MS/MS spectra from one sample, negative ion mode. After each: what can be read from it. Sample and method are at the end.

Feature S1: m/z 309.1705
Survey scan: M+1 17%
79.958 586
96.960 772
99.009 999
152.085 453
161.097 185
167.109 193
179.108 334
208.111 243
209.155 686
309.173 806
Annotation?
No formula scored well. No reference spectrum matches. Observed at 1.5 min. Collision energy 77.

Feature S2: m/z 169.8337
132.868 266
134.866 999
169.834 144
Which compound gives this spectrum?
Likely inorganic or metal-containing ion. This scan alone may not settle the call. Estimated probability 0.78. Observed at 1.6 min. Collision energy 77.

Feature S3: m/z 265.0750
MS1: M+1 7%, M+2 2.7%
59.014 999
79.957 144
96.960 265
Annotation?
C10H17O6S-; most likely C10H18O6S as [M-H]-. No structure assigned. This scan alone may not settle the call. Estimated probability 0.72. Observed at 1.7 min. Collision energy 77.
Peaks:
- 59.014 C2H3O2-
- 96.960 HO4S- (loss of C10H16O2)

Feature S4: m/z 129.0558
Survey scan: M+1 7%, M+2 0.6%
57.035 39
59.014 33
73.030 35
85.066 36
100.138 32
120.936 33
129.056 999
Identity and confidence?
Tentatively 4-Acetylbutyric acid, CC(=O)CCCC(=O)O (C6H10O3, [M-H]-). Estimated probability 0.61. Observed at 1.7 min. Collision energy 77.
Peaks:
- 57.035 C3H5O- (loss of C3H4O2)
- 59.014 C2H3O2- (loss of C4H6O)
- 73.030 C3H5O2- (loss of C3H4O)
- 85.066 C5H9O- (loss of CO2)
- 129.056 C6H9O3- (precursor)
Possible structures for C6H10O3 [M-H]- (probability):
- 4-Acetylbutyric acid, CC(=O)CCCC(=O)O, p=61%
- 4-hydroxy-5,5-dimethyloxolan-2-one, CC1(C)OC(=O)CC1O, p=5%
- other, p=34%

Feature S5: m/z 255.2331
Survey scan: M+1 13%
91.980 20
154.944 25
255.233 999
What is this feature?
The ion is C16H31O2-. This scan alone may not settle the call. Observed at 1.7 min. Collision energy 77.

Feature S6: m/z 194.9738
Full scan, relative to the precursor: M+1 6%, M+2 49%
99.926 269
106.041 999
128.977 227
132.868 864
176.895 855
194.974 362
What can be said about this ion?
Likely inorganic or metal-containing ion. Estimated probability 0.80. Observed at 1.7 min. Collision energy 77.

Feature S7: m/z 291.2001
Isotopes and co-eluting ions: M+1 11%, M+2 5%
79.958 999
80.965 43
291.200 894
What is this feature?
Tentative composition C15H31O3S-. Estimated probability 0.51. Observed at 1.4 min. Collision energy 77.
Peaks:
- 80.965 HO3S-
- 291.200 C15H31O3S- (precursor)
Possible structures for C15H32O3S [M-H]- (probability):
- pentadecane-1-sulfonic acid, CCCCCCCCCCCCCCCS(=O)(=O)O, p=46%
- other, p=54%

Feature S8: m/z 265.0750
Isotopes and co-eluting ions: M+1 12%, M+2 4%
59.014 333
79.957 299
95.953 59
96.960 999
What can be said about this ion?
Tentative composition C10H17O6S-. Estimated probability 0.72. Observed at 1.4 min. Collision energy 77.
Peaks:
- 59.014 C2H3O2-
- 96.960 HO4S- (loss of C10H16O2)

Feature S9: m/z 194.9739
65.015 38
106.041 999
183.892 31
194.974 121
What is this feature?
Likely inorganic or metal-containing ion. This scan alone may not settle the call. Estimated probability 0.78. Observed at 1.5 min. Collision energy 77.

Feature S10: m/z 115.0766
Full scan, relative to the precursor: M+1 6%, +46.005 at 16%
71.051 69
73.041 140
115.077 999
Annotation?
The ion is C6H11O2-. This scan alone may not settle the call. Observed at 1.6 min. Collision energy 77.

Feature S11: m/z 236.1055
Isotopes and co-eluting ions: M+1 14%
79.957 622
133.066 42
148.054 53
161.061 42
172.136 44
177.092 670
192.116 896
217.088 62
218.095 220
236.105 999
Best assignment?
Neutral losses: H2O to 218.095, CO2 to 192.116. No formula scored well. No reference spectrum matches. Observed at 1.5 min. Collision energy 77.

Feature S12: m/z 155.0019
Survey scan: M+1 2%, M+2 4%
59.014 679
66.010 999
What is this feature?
Tentative composition C3H7O5S-. This scan alone may not settle the call. Observed at 1.5 min. Collision energy 77.

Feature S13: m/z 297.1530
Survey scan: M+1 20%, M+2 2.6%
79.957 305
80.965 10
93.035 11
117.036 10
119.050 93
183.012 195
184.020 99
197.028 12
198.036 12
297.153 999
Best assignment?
Tentatively 4-decan-3-ylbenzenesulfonic acid, CCCCCCCC(CC)c1ccc(S(=O)(=O)O)cc1 or a related isomer (C16H26O3S, [M-H]-). Class: Benzene and substituted derivatives. Estimated probability 0.51. Observed at 1.5 min. Collision energy 77.
Peaks:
- 119.050 C8H7O- (loss of C8H18O2S)
- 183.012 C8H7O3S- (loss of C8H18)
- 184.020 C8H8O3S-•
- 297.153 C16H25O3S- (precursor)
Possible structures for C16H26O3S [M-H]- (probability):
- 4-decan-3-ylbenzenesulfonic acid, CCCCCCCC(CC)c1ccc(S(=O)(=O)O)cc1, p=26%
- 4-decan-5-ylbenzenesulfonic acid, CCCCCC(CCCC)c1ccc(S(=O)(=O)O)cc1, p=13%
- C10-LAS, CCCCCCC(CCC)c1ccc(S(=O)(=O)O)cc1, p=10%
- 4-decan-2-ylbenzenesulfonic acid, CCCCCCCCC(C)c1ccc(S(=O)(=O)O)cc1, p=9%
- other, p=42%

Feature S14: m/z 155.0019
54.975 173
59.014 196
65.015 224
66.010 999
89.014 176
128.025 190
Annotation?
Tentative composition C3H7O5S-. This scan alone may not settle the call. Observed at 1.5 min. Collision energy 77.

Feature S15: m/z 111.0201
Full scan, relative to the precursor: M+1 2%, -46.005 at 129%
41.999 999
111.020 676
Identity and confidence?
The ion is C4H3N2O2-. This scan alone may not settle the call. Estimated probability 0.98. Observed at 1.5 min. Collision energy 77.
Peaks:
- 41.999 CNO- (loss of C3H3NO)
- 111.020 C4H3N2O2- (precursor)

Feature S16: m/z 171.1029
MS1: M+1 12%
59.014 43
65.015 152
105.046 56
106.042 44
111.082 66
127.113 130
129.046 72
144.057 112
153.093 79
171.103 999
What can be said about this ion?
Tentative composition C9H15O3-. Observed at 1.5 min. Collision energy 77.

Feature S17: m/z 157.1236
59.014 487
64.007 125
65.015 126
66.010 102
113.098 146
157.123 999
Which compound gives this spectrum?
C9H17O2-; most likely C9H18O2 as [M-H]-. No structure assigned. Estimated probability 0.78. The spectrum may be mixed. Observed at 1.6 min. Collision energy 77.
Peaks:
- 59.014 C2H3O2- (loss of C7H14)
- 113.098 C7H13O- (loss of C2H4O)
- 157.123 C9H17O2- (precursor)
Possible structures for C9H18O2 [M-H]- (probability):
- Heptyl acetate, CCCCCCCOC(C)=O, p=28%
- other, p=72%

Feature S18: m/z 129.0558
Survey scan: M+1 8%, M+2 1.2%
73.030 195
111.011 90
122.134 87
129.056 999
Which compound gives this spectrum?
C6H9O3-; most likely C6H10O3 as [M-H]-. No structure assigned. Estimated probability 0.87. Observed at 1.6 min. Collision energy 77.
Peaks:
- 73.030 C3H5O2- (loss of C3H4O)
- 129.056 C6H9O3- (precursor)
Possible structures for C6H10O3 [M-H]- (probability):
- 2,3-dihydroxy-4-methylcyclopentan-1-one, CC1CC(=O)C(O)C1O, p=4%
- 3-hydroxy-2-methylpent-4-enoic acid, C=CC(O)C(C)C(=O)O, p=4%
- Propionic anhydride, CCC(=O)OC(=O)CC, p=3%
- CC1OCC(=O)C1(C)O (in silico), p=3%
- other, p=86%

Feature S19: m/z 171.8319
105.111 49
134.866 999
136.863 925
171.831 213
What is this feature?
Likely inorganic or metal-containing ion. This scan alone may not settle the call. Estimated probability 0.78. Observed at 1.7 min. Collision energy 77.

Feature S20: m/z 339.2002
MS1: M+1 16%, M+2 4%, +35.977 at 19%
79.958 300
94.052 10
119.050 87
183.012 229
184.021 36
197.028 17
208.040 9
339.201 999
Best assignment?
Probably not a sample metabolite as such: calcium adduct ion, CaC13H35N2O3S-. Estimated probability 0.50. Observed at 1.5 min. Collision energy 77.

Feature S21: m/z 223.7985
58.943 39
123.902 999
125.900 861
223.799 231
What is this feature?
Likely inorganic or metal-containing ion. This scan alone may not settle the call. Estimated probability 0.78. Observed at 1.7 min. Collision energy 77.

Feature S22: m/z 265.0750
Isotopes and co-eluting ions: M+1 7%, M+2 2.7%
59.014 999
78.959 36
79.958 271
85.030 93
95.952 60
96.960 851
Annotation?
Tentative composition C10H17O6S-. Estimated probability 0.72. Observed at 1.6 min. Collision energy 77.
Peaks:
- 59.014 C2H3O2-
- 85.030 C4H5O2- (loss of C6H12O4S)
- 96.960 HO4S- (loss of C10H16O2)

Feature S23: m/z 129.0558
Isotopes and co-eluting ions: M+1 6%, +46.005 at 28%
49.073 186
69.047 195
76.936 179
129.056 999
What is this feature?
The ion is C6H9O3-. Observed at 1.6 min. Collision energy 77.

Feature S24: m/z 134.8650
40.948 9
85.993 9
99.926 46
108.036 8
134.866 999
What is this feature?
Likely inorganic or metal-containing ion. Estimated probability 0.65. The spectrum may be mixed. Observed at 1.6 min. Collision energy 77.

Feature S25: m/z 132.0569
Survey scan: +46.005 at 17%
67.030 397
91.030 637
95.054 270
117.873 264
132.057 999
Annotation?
C7H6N3-; most likely C7H7N3 as [M-H]-. No structure assigned. Estimated probability 0.89. Observed at 1.7 min. Collision energy 77.
Peaks:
- 67.030 C3H3N2- (loss of C4H3N)
- 91.030 C5H3N2- (loss of C2H3N)
- 132.057 C7H6N3- (precursor)

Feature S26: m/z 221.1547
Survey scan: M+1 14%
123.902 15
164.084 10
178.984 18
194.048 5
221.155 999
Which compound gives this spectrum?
The ion is C14H21O2-. May be an in-source fragment. Observed at 1.5 min. Collision energy 77.

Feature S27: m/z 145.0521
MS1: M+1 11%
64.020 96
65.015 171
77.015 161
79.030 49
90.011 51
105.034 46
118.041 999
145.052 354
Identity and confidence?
C7H5N4-; most likely C7H6N4 as [M-H]-. No structure assigned. This scan alone may not settle the call. Estimated probability 0.92. Observed at 1.6 min. Collision energy 77.
Peaks:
- 64.020 C4H2N- (loss of C3H3N3)
- 65.015 C3HN2- (loss of C4H4N2)
- 77.015 C4HN2- (loss of C3H4N2)
- 79.030 C4H3N2- (loss of C3H2N2)
- 118.041 C6H4N3- (loss of HCN)
- 145.052 C7H5N4- (precursor)

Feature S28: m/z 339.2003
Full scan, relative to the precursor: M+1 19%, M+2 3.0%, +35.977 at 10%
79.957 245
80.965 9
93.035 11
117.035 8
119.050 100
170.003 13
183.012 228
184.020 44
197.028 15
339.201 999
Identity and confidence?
Probably not a sample metabolite as such: calcium adduct ion, CaC13H35N2O3S-. Estimated probability 0.50. Observed at 1.4 min. Collision energy 77.

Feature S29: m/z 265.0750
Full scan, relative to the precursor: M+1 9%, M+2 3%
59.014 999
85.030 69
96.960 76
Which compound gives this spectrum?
C10H17O6S-; most likely C10H18O6S as [M-H]-. No structure assigned. This scan alone may not settle the call. Estimated probability 0.72. Observed at 1.6 min. Collision energy 77.
Peaks:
- 59.014 C2H3O2-
- 85.030 C4H5O2- (loss of C6H12O4S)
- 96.960 HO4S- (loss of C10H16O2)

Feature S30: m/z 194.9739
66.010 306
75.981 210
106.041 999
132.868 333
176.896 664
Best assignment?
Likely inorganic or metal-containing ion. This scan alone may not settle the call. Estimated probability 0.78. Observed at 1.6 min. Collision energy 77.

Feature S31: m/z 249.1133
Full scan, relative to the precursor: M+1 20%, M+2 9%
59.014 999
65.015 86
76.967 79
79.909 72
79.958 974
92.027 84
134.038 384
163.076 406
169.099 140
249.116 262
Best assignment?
C14H17O4-; most likely C14H18O4 as [M-H]-. No structure assigned. Estimated probability 0.74. Observed at 1.6 min. Collision energy 77.
Peaks:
- 59.014 C2H3O2- (loss of C12H14O2)
- 134.038 C8H6O2-•
- 163.076 C10H11O2- (loss of C4H6O2)
- 249.116 C14H17O4- (precursor)

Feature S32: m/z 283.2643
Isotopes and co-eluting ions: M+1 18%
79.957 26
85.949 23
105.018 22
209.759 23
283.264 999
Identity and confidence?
The ion is C18H35O2-. Observed at 1.4 min. Collision energy 77.

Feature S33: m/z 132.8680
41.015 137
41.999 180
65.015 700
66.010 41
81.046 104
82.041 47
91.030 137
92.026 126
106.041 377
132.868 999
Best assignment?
No formula scored well. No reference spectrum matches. The spectrum may be mixed. Observed at 1.5 min. Collision energy 77.

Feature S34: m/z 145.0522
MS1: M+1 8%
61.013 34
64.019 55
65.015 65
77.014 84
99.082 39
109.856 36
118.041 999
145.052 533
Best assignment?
C7H5N4-; most likely C7H6N4 as [M-H]-. No structure assigned. This scan alone may not settle the call. Estimated probability 0.92. Observed at 1.4 min. Collision energy 77.
Peaks:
- 64.019 C4H2N- (loss of C3H3N3)
- 65.015 C3HN2- (loss of C4H4N2)
- 77.014 C4HN2- (loss of C3H4N2)
- 118.041 C6H4N3- (loss of HCN)
- 145.052 C7H5N4- (precursor)

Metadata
Mass spectrometer: Thermo Orbitrap Exploris 240
Run type: pooled QC
This injection: material: Bacterial cells
Title: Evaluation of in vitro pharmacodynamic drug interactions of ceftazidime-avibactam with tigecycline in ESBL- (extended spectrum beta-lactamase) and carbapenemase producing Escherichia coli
